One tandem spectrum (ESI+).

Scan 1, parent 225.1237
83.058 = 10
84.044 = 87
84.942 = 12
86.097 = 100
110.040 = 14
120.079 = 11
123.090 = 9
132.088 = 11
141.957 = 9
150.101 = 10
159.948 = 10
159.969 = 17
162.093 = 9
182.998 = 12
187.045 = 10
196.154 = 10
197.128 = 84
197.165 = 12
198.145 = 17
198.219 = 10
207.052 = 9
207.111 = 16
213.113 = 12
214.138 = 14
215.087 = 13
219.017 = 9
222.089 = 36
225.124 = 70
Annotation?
Tentative composition C11H17N2O3+. It comes off at 70 s.
Ranked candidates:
- Pyroglutamylleucine, CC(C)CC(NC(=O)C1CCC(=O)N1)C(=O)O as [M+H-H2O]+, p=0.14
- CCC(C)N1CC(=O)N2CC(=O)CC2C1=O as [M+H]+, p=0.05
- other, p=0.81
Annotated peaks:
- 84.044 C4H6NO+
- 86.097 C5H12N+
- 120.079 C8H10N+
- 123.090 C7H11N2+
- 197.128 C10H17N2O2+
- 207.111 C11H15N2O2+
- 225.124 C11H17N2O3+ precursor

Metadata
Source given for the study: Escherichia coli
Acquired on: maXis 4G
Extract: solid-phase extraction, methanol eluate
Medium: tryptic soy broth
Material: culture supernatant
Data set: AMG Bloom Attack
Accession: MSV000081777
